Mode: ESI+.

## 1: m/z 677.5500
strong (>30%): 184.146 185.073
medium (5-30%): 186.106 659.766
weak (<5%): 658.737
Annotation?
Tentative composition C45H73O4+. Retention 45.9 min.

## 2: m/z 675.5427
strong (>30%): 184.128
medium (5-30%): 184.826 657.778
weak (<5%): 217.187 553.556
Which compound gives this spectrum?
Tentative composition C37H76N2O6P+. A better scan would help confirm this. Much of the strong signal is not assigned to this ion. Retention 45.8 min.

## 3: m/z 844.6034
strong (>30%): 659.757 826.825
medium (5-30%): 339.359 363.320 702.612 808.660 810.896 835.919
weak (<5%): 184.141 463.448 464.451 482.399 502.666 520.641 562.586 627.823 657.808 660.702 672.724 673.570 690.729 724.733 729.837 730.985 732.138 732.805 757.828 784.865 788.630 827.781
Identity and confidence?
Tentative composition C46H87NO10P+. A better scan would help confirm this. Much of the strong signal is not assigned to this ion. Retention 45.9 min.

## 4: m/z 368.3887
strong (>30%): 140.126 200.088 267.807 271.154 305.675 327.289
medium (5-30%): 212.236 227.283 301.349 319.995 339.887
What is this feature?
Tentative composition C24H50NO+. Much of the strong signal is not assigned to this ion. Retention 46.0 min.

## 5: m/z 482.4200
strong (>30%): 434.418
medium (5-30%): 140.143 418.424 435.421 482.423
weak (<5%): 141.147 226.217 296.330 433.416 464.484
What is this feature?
Neutral losses: CH4S to 434.418. Fragments with one fitting formula: 140.143 C9H18N+. Retention 46.4 min.

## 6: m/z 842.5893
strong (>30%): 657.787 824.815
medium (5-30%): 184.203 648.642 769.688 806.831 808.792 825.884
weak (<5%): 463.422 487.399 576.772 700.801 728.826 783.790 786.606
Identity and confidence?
Tentative composition C46H85NO10P+. A better scan would help confirm this. Much of the strong signal is not assigned to this ion. Retention 45.7 min.

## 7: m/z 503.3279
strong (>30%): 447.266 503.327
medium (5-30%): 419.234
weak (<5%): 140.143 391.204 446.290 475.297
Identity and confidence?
Neutral losses: C4H8 to 447.266. Candidate ion formulas, none certain: C29H47N2O3S+ (score 0.14, explains 88%); C32H43N2O3+ (score 0.10, explains 96%). Retention 46.4 min.

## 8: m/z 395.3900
strong (>30%): 95.086 [C7H11+] 97.101 [C7H13+] 109.101 [C8H13+] 111.081 [C7H11O+] 111.117 [C8H15+] 123.117 [C9H15+] 149.132 [C11H17+] 151.148 [C11H19+]
medium (5-30%): 93.070 [C7H9+] 96.089 97.065 [C6H9O+] 99.081 [C6H11O+] 100.112 107.086 [C8H11+] 113.096 [C7H13O+] 115.075 [C6H11O2+] 121.101 [C9H13+] 125.096 [C8H13O+] 125.133 [C9H17+] 127.111 [C8H15O+] 135.117 [C10H15+] 137.132 [C10H17+] 139.112 [C9H15O+] 163.148 [C12H19+] 165.165 [C12H21+] 167.142 [C11H19O+] 191.179 [C14H23+] 270.317 352.322 366.374 367.376 377.380 [C26H49O+ (H2O lost)]
weak (<5%): 138.136 334.350 353.324 359.367
What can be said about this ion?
C26H51O2+; most likely C26H50O2 as [M+H]+. No structure assigned. (p = 0.76). Retention 46.6 min.

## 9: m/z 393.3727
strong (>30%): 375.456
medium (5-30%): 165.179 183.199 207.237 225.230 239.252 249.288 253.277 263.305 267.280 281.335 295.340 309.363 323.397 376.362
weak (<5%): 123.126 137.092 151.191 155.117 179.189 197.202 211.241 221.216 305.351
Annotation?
Tentative composition C26H49O2+. A better scan would help confirm this. Much of the strong signal is not assigned to this ion. Retention 46.5 min.

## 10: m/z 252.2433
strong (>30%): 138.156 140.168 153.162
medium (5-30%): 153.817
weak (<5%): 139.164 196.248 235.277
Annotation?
Composition C15H30N3+; not identified further. A better scan would help confirm this. Much of the strong signal is not assigned to this ion. Retention 46.6 min.

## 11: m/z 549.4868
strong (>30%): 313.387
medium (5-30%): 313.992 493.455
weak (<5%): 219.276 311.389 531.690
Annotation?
Composition C35H65O4+; not identified further. A better scan would help confirm this. Much of the strong signal is not assigned to this ion. Retention 46.3 min.

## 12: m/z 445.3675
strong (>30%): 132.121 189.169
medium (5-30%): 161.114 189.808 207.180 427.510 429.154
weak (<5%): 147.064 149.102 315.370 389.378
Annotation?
Tentative composition C27H50NaO3+. This ion alone may not settle the call. Much of the strong signal is not assigned to this ion. Retention 45.6 min.

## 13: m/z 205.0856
strong (>30%): 148.112 159.081 [C11H11O+ (CH2O2 lost)] 177.091 [C11H13O2+ (CO lost)] 187.111
medium (5-30%): 106.955 109.101 121.101 [C9H13+ (C3O3 lost)] 131.085 [C10H11+ (C2H2O3 lost)] 133.064 [C9H9O+ (C3H4O2 lost)] 135.081 [C9H11O+ (C3H2O2 lost)] 135.117 149.059 [C9H9O2+ (C3H4O lost)] 149.096 [C10H13O+ (C2O2 lost)] 149.132 159.118 161.095 162.128 163.076 [C10H11O2+ (C2H2O lost)] 163.112 177.126 188.143 205.088 [precursor]
weak (<5%): 107.050 125.922 151.130
Which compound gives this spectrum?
Tentative composition C12H13O3+. (p = 0.82). Retention 45.8 min.

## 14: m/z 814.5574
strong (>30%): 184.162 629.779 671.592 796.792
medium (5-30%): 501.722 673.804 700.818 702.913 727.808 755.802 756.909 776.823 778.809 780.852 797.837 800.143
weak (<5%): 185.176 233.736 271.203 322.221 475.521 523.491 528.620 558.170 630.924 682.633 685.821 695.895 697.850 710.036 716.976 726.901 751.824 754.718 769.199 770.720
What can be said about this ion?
Tentative composition C44H81NO10P+. A better scan would help confirm this. Much of the strong signal is not assigned to this ion. Retention 46.2 min.

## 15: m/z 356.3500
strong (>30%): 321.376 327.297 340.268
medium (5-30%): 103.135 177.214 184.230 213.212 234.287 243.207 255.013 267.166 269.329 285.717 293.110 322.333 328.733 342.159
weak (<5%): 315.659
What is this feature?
Composition C22H46NO2+; not identified further. A better scan would help confirm this. Much of the strong signal is not assigned to this ion. Retention 46.4 min.

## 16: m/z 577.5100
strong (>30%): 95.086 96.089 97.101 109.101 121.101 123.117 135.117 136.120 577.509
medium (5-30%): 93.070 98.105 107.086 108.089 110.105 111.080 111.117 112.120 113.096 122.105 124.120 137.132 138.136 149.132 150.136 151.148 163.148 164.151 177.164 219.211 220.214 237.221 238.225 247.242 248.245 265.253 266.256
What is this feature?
Fragments with one fitting formula: 163.148 C12H19+, 151.148 C11H19+, 149.132 C11H17+, 137.132 C10H17+, 135.117 C10H15+, 123.117 C9H15+, 121.101 C9H13+, 111.117 C8H15+, 109.101 C8H13+, 107.086 C8H11+, 97.101 C7H13+, 95.086 C7H11+, 93.070 C7H9+. Candidate ion formulas, none certain: C37H70O2P+ (score 0.81, explains 70%). Retention 45.8 min.

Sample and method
Organism: Homo sapiens
MS platform: LTQ Orbitrap Velos
Study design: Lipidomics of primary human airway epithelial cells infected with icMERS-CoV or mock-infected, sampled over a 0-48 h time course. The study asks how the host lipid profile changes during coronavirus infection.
Run details: treatment: icMERS-CoV infection; method: lipidomics LC-MS/MS positive mode, HSS T3 column, LTQ Orbitrap Velos; material: primary human airway epithelial cells; time: 36 h
Project: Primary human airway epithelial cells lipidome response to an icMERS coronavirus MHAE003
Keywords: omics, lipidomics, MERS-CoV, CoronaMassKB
